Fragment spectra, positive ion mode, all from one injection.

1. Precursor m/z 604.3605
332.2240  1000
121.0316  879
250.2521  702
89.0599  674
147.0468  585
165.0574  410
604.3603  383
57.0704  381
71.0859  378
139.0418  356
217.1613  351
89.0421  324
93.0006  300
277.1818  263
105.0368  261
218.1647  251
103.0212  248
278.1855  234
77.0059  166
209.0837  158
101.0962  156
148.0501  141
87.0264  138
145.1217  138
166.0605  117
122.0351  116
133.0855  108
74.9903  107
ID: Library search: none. No formula scored well. Fragments with one fitting formula: 133.0855 C6H13O3+, 101.0962 C6H13O+, 89.0599 C4H9O2+, 71.0859 C5H11+, 57.0704 C4H9+. Possible markers: 89.0599 (polyethylene glycol unit). Elutes at 1059 s.

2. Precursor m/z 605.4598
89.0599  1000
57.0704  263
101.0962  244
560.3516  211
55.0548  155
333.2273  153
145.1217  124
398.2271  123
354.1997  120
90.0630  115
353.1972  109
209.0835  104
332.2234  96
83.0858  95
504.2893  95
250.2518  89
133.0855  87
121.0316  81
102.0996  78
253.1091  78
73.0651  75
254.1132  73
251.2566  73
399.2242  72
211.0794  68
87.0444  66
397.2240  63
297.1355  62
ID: Tentative composition C33H65O9+. Elutes at 942 s.
Annotated peaks: 55.0548 C4H7+ | 57.0704 C4H9+ | 73.0651 C4H9O+ | 83.0858 C6H11+ | 87.0444 C4H7O2+ | 101.0962 C6H13O+ | 145.1217 C8H17O2+ | 333.2273 C17H33O6+

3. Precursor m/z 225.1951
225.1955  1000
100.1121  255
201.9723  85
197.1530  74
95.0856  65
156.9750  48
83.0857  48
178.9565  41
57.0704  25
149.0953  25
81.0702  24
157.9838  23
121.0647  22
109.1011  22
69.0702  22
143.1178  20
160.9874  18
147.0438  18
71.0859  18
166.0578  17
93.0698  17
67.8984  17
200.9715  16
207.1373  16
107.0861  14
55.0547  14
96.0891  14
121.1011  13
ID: [M+H]+ of C13H24N2O; best candidate, uncertain: Dicyclohexylurea, O=C(NC1CCCCC1)NC1CCCCC1. Elutes at 954 s.
Annotated peaks: 55.0547 C4H7+ | 57.0704 C4H9+ | 69.0702 C5H9+ | 71.0859 C5H11+ | 81.0702 C6H9+ | 83.0857 C6H11+ | 93.0698 C7H9+ | 95.0856 C7H11+ | 100.1121 C6H14N+ | 107.0861 C8H11+ | 109.1011 C8H13+ | 121.0647 C8H9O+ | 121.1011 C9H13+ | 143.1178 C7H15N2O+ (loss of C6H10) | 225.1955 C13H25N2O+ precursor
Candidates for C13H24N2O [M+H]+, with the chance of each: Dicyclohexylurea, O=C(NC1CCCCC1)NC1CCCCC1 58% | none of these 42%

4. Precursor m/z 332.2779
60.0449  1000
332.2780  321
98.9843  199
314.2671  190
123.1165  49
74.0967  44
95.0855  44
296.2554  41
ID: Ion C18H38NO4+, likely [M+H]+ of C18H37NO4; structure open. Elutes at 951 s.
Annotated peaks: 60.0449 C2H6NO+ | 74.0967 C4H12N+ | 95.0855 C7H11+ | 123.1165 C9H15+ | 332.2780 C18H38NO4+ precursor
Candidates for C18H37NO4 [M+H]+, with the chance of each: OCC(O)CCCCCCCCCCC1CCC(O)C(CO)N1 14% | none of these 86%

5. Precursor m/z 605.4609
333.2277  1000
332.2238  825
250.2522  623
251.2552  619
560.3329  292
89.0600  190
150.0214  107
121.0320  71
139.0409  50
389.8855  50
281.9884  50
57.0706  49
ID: Ion C33H66NO6S+, likely [M+H]+ of C33H65NO6S; structure open. Likely class: Fatty Acyls. What was isolated is the M+1 isotope of that ion. Elutes at 1068 s.

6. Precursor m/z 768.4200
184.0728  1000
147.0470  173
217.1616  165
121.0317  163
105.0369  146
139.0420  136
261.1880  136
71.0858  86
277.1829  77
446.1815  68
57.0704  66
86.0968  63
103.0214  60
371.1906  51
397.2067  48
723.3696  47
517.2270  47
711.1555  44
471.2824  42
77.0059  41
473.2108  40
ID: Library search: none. No formula scored well. Fragments with one fitting formula: 86.0968 C5H12N+, 71.0858 C5H11+, 57.0704 C4H9+. Elutes at 1080 s.

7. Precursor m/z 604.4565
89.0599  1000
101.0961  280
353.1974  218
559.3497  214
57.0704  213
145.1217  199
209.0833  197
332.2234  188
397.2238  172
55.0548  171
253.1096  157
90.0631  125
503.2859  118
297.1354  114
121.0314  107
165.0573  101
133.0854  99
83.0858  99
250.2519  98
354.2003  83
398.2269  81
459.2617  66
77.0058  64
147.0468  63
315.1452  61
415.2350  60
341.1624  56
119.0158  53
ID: Composition C33H66NO6S+; not identified further. This scan alone may not settle the call. Elutes at 942 s.
Annotated peaks: 55.0548 C4H7+ | 57.0704 C4H9+ | 77.0058 C2H5OS+ | 83.0858 C6H11+ | 101.0961 C6H13O+ | 119.0158 C4H7O2S+ | 121.0314 C4H9O2S+ | 145.1217 C8H17O2+ | 147.0468 C6H11O2S+ | 165.0573 C6H13O3S+ | 250.2519 C17H32N+ | 253.1096 C10H21O5S+ | 353.1974 C16H33O6S+

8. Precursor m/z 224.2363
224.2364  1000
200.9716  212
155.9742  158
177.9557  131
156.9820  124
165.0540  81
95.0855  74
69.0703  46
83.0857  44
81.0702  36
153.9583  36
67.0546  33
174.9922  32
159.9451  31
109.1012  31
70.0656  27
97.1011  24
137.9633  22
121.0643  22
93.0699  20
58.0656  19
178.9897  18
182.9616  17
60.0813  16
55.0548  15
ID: Tentative composition C15H30N+. Elutes at 953 s.

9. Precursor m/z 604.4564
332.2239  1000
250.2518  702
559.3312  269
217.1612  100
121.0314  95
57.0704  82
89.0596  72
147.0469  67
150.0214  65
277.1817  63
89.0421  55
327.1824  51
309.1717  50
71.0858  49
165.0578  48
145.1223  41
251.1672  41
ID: Ion C33H66NO6S+, likely [M+H]+ of C33H65NO6S; structure open. Elutes at 1068 s.
Annotated peaks: 57.0704 C4H9+ | 71.0858 C5H11+ | 89.0421 C4H9S+ | 121.0314 C4H9O2S+ | 145.1223 C8H17O2+ | 147.0469 C6H11O2S+ | 150.0214 C4H8NO3S+ | 165.0578 C6H13O3S+ | 217.1612 C12H25OS+ | 250.2518 C17H32N+ | 251.1672 C12H27O3S+ | 332.2239 C17H34NO3S+
Candidates for C33H65NO6S [M+H]+, with the chance of each: CC(C)CCCCCCCCCC=CC(O)C(CS(=O)(=O)O)NC(=O)C(O)CCCCCCCCCCCC(C)C (in silico) 19% | CCCCCCCCCCCCC=CC(O)C(CS(=O)(=O)O)NC(=O)C(O)CCCCCCCCCCCCCC 7% | none of these 74%

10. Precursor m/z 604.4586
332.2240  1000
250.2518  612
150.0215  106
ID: Ion C33H66NO6S+, likely [M+H]+ of C33H65NO6S; structure open. Elutes at 896 s.
Annotated peaks: 150.0215 C4H8NO3S+ | 250.2518 C17H32N+ | 332.2240 C17H34NO3S+
Candidates for C33H65NO6S [M+H]+, with the chance of each: CC(C)CCCCCCCCCC=CC(O)C(CS(=O)(=O)O)NC(=O)C(O)CCCCCCCCCCCC(C)C (in silico) 19% | CCCCCCCCCCCCC=CC(O)C(CS(=O)(=O)O)NC(=O)C(O)CCCCCCCCCCCCCC 7% | none of these 74%

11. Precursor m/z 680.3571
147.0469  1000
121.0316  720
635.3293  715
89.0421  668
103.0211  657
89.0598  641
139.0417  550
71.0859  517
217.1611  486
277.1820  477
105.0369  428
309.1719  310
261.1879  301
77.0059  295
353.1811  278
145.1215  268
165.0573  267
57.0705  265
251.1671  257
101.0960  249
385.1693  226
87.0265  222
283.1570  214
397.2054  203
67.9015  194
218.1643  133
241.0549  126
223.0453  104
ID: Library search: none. No formula scored well. Fragments with one fitting formula: 101.0960 C6H13O+, 89.0598 C4H9O2+, 71.0859 C5H11+. Possible markers: 89.0598 (polyethylene glycol unit). Elutes at 989 s.

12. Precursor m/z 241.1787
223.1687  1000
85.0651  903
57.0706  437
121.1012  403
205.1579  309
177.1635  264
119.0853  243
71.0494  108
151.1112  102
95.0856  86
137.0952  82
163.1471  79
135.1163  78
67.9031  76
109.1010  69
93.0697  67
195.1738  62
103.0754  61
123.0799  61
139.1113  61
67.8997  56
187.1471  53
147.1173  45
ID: Ion C14H25O3+, likely [M+H]+ of C14H24O3; structure open. Elutes at 1041 s.
Annotated peaks: 57.0706 C4H9+ | 71.0494 C4H7O+ | 85.0651 C5H9O+ | 93.0697 C7H9+ | 95.0856 C7H11+ | 103.0754 C5H11O2+ | 109.1010 C8H13+ | 119.0853 C9H11+ | 121.1012 C9H13+ | 123.0799 C8H11O+ | 135.1163 C10H15+ | 137.0952 C9H13O+ | 139.1113 C9H15O+ | 147.1173 C11H15+ (loss of C3H10O3) | 151.1112 C10H15O+ (loss of C4H10O2) | 163.1471 C12H19+ (loss of C2H6O3) | 177.1635 C13H21+ (loss of CH2O2 + H2O) | 187.1471 C14H19+ (loss of 3 H2O) | 195.1738 C13H23O+ (loss of CH2O2) | 205.1579 C14H21O+ (loss of 2 H2O) | 223.1687 C14H23O2+ (loss of H2O)

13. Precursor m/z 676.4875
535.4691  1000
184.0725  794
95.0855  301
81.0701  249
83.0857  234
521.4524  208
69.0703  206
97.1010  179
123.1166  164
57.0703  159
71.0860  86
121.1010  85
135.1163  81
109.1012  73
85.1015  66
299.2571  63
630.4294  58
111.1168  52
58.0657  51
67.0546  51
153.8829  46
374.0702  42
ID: Composition C36H71NO8P+; not identified further. Elutes at 1112 s.
Annotated peaks: 57.0703 C4H9+ | 58.0657 C3H8N+ | 67.0546 C5H7+ | 69.0703 C5H9+ | 71.0860 C5H11+ | 81.0701 C6H9+ | 83.0857 C6H11+ | 85.1015 C6H13+ | 95.0855 C7H11+ | 97.1010 C7H13+ | 109.1012 C8H13+ | 111.1168 C8H15+ | 121.1010 C9H13+ | 123.1166 C9H15+ | 135.1163 C10H15+ | 184.0725 C5H15NO4P+ | 299.2571 C18H35O3+

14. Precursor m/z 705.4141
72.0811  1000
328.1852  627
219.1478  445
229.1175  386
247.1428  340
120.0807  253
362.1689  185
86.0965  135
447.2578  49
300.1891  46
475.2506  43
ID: Tentative composition C35H57N6O9+. Elutes at 791 s.
Annotated peaks: 72.0811 C4H10N+ | 86.0965 C5H12N+ | 120.0807 C8H10N+ | 219.1478 C11H17N5+• | 229.1175 C10H17N2O4+ | 447.2578 C22H39O9+ | 475.2506 C19H35N6O8+
Candidates for C35H56N6O9 [M+H]+, with the chance of each: COC(=O)C(NC(=O)C(NC(=O)C1CCCC1C(O)C(Cc1ccccc1)NC(=O)C(C)NC(=O)C(C)NC(=O)C(N)CO)C(C)C)C(C)C 30% | CCC(C)C(NC(=O)C(CC(C)C)NC(=O)C(Cc1ccccc1)NC(=O)C(N)C(C)C)C(=O)NC(C(=O)NC(CC(=O)O)C(=O)O)C(C)C (in silico) 3% | none of these 67%

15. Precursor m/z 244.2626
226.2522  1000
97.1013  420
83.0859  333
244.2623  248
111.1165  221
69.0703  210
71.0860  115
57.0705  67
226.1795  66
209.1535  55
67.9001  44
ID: A weak lead: SPB 15:0;O, C15H33NO, [M+H]+. Elutes at 991 s.
Annotated peaks: 57.0705 C4H9+ | 69.0703 C5H9+ | 71.0860 C5H11+ | 83.0859 C6H11+ | 97.1013 C7H13+ | 111.1165 C8H15+ | 226.2522 C15H32N+ (loss of H2O) | 244.2623 C15H34NO+ precursor

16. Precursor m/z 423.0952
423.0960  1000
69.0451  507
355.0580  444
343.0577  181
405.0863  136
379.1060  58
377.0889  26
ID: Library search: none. Tentative formulas, best first: C17H19N4O7S+ (90% of fragment height). Mass differences fit H2O to 405.0863, CO2 to 379.1060. Fragments with one fitting formula: 69.0451 C3H5N2+. Elutes at 953 s.

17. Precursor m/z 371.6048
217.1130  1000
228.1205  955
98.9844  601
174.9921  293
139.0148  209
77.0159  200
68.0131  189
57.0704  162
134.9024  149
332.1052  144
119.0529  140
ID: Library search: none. No formula scored well. Fragments with one fitting formula: 68.0131 C3H2NO+, 57.0704 C4H9+. Elutes at 1032 s.

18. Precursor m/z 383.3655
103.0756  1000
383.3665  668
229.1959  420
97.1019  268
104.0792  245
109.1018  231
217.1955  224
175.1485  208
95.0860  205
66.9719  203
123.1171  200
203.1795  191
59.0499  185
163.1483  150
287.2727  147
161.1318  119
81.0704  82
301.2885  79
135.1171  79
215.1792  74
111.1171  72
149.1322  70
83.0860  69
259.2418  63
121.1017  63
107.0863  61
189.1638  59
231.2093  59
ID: Composition C28H47+; not identified further. Elutes at 1099 s.

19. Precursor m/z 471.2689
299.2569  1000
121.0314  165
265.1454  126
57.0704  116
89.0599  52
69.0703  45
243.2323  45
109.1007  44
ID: Likely the lipid LPG 15:0 (C21H43O9P, [M+H]+). Elutes at 1086 s.
Annotated peaks: 57.0704 C4H9+ | 69.0703 C5H9+ | 89.0599 C4H9O2+ | 109.1007 C8H13+ | 243.2323 C15H31O2+ | 299.2569 C18H35O3+

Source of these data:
Source: Planococcus maritimus
Acquired on: Q Exactive Plus
Preparation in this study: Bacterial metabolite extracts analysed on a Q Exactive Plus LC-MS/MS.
Material: bacterial metabolite extract
Setting: Wadden Sea isolate
Data set: microbeMASST submission MPI Bremen
